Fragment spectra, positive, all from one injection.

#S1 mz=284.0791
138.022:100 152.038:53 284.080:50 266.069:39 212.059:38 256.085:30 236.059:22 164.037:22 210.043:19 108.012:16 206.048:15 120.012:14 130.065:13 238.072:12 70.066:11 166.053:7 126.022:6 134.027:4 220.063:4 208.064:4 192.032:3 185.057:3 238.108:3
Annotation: Probably not a sample metabolite as such: calcium adduct ion, CaC9H16N4O4+. It comes off at 16.0 min.

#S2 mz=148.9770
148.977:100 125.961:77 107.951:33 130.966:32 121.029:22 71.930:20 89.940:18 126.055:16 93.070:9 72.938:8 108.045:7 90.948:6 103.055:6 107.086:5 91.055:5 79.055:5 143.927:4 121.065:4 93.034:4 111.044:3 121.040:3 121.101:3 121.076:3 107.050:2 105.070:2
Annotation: Probably not a sample metabolite as such: iron adduct ion, FeC2H7NO3+. It comes off at 16.0 min.

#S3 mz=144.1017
84.045:100[C4H6NO+ (C3H8O lost)] 84.960:50 98.097:26[C6H12N+ (CH2O2 lost)] 120.981:18 102.971:16 98.061:15[C5H8NO+ (C2H6O lost)] 144.102:15[C7H14NO2+ precursor] 85.029:11[C4H5O2+ (C3H9N lost)] 116.972:6 84.081:6[C5H10N+ (C2H4O2 lost)] 116.071:5[C5H10NO2+ (C2H4 lost)] 70.066:5[C4H8N+ (C3H6O2 lost)] 72.081:4 85.065:4 110.013:3 138.991:3 120.024:3 97.008:3 126.055:3
Annotation: Tentative composition C7H14NO2+. It comes off at 16.0 min.

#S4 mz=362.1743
120.048:100[C4H10NOS+] 317.117:78[C13H21N2O5S+ (C2H7N lost)] 154.086:38[C8H12NO2+] 180.065:30[C9H10NO3+ (C6H18N2O2S lost)] 86.061:27[C4H8NO+] 108.081:25[C7H10N+] 103.022:18[C4H7OS+] 181.050:15[C9H9O4+ (C6H19N3OS lost)] 110.097:13[C7H12N+] 299.106:10[C13H19N2O4S+ (C2H9NO lost)] 247.075:8[C9H15N2O4S+ (C6H13NO lost)] 198.076:8[C9H12NO4+ (C6H16N2OS lost)] 180.051:8 275.108:7 336.966:6 128.035:6[C5H6NO3+] 137.060:6[C8H9O2+] 78.038:6[C2H8NS+] 188.221:6 158.172:5
Annotation: Tentative composition C15H28N3O5S+. It comes off at 16.0 min.

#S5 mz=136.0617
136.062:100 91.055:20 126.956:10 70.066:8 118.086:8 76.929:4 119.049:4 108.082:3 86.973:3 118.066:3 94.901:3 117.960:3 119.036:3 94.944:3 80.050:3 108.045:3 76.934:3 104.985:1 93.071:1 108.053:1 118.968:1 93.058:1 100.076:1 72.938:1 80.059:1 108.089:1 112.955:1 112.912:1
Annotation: Tentative composition C5H6N5+. It comes off at 16.0 min.

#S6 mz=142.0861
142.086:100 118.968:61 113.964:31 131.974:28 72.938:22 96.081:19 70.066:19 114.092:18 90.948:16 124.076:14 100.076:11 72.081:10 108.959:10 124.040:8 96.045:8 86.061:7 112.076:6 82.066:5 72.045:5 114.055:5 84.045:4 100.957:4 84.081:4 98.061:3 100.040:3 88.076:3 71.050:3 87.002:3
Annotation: Tentative composition C7H12NO2+. It comes off at 16.0 min.

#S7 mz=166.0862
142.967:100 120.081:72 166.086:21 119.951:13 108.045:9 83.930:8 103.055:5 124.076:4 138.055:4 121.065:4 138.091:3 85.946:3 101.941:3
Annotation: Ion formula C9H12NO2+; adduct and structure open. A better scan would help confirm this. It comes off at 16.0 min.

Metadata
Sample origin: Streptomyces cattleya
Acquired on: Q Exactive
This injection: medium: R5A; genotype: wild type; extract: PBS
Study: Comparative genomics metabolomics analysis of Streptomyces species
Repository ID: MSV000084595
